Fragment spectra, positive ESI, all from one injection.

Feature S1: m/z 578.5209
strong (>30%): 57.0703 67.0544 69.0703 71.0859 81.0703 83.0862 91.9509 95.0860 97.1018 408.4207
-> Tentative composition C37H69O4+. Class: Glycerolipids. What was isolated is the M+1 isotope of that ion. Retention time: 1170 s. CE 27.5.

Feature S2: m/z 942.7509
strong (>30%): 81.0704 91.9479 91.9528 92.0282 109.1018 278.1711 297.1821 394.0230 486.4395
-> Ion formula C61H100NO6+; adduct and structure open. A better scan would help confirm this. Retention time: 1172 s. CE 27.5.

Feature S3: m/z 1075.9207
strong (>30%): 184.0741 [C5H15NO4P+]
medium (5-30%): 86.0967 [C5H12N+] 91.9522
weak (<5%): 92.9172 125.0004 [C2H6O4P+] 182.9380 552.7828 882.6337
-> Tentatively CCCCCC=CCC=CCCCCCCCCCCCC(=O)NC(COP(=O)([O-])OCC[N+](C)(C)C)C(C=CCCCCCCCCCCCCC)OC(=O)CCCCCCCCCC=CCCCCCCCC or a related isomer (C65H123N2O7P, [M+H]+). Retention time: 1213 s. CE 27.5.

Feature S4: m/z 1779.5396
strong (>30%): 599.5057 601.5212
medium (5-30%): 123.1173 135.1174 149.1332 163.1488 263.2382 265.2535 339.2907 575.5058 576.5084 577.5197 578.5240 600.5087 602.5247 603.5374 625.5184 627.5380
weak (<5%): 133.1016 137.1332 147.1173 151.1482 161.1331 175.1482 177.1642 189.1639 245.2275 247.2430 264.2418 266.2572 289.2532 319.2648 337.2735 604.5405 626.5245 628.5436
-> Ion formula C114H204NO12+; adduct and structure open. Another ion of the same compound would help confirm this. Some main peaks are unassigned, so the spectrum may be mixed. Retention time: 1226 s. CE 27.5.

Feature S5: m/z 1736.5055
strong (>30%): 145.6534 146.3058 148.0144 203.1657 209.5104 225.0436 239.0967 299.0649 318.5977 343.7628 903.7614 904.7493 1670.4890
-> Tentative composition C110H200NaO12+. Another ion of the same compound would help confirm this. Some main peaks are unassigned, so the spectrum may be mixed. Retention time: 1235 s. CE 27.5.

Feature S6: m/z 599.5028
strong (>30%): 57.0704 [C4H9+] 67.0547 [C5H7+] 69.0703 [C5H9+] 71.0862 [C5H11+] 79.0545 [C6H7+] 81.0702 [C6H9+] 83.0858 [C6H11+] 85.1016 [C6H13+] 91.0547 [C7H7+] 91.9504 95.0860 [C7H11+] 109.1019 [C8H13+] 119.0862 [C9H11+] 123.1175 [C9H15+] 313.2734 [C19H37O3+] 599.5029 [precursor]
medium (5-30%): 53.0608 60.8948 68.8812 74.9663 93.0704 [C7H9+] 97.1016 [C7H13+] 105.0702 [C8H9+] 107.0862 [C8H11+] 117.0698 [C9H9+] 121.1016 [C9H13+] 131.0858 [C10H11+] 133.1016 [C10H13+] 135.1173 [C10H15+] 147.1171 [C11H15+] 161.1342 [C12H17+] 269.2271 [C20H29+] 319.0716 341.8785 350.1069 474.1191
-> Tentative composition C39H67O4+. Retention time: 1243 s. CE 27.5.

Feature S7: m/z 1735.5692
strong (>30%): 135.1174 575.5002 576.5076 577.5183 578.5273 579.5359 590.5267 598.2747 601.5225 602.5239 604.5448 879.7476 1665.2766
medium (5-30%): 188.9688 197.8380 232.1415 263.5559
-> Ion formula C110H208NO12+; adduct and structure open. Another ion of the same compound would help confirm this. Some main peaks are unassigned, so the spectrum may be mixed. Retention time: 1254 s. CE 27.5.

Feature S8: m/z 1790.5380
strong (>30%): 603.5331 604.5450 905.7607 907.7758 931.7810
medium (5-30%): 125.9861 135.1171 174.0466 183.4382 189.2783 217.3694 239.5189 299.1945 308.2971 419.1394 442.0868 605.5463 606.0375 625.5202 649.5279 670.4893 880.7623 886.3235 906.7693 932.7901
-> Ion formula C116H205O12+; adduct and structure open. Another ion of the same compound would help confirm this. Some main peaks are unassigned, so the spectrum may be mixed. Retention time: 1259 s. CE 27.5.

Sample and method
MS platform: Thermo Q Exactive Orbitrap
Run type: pooled QC
Sample metadata: material: Blood (plasma); chromatography: Reversed phase; Thermo Acclaim C30 (150 x 2.1mm,3um)
Data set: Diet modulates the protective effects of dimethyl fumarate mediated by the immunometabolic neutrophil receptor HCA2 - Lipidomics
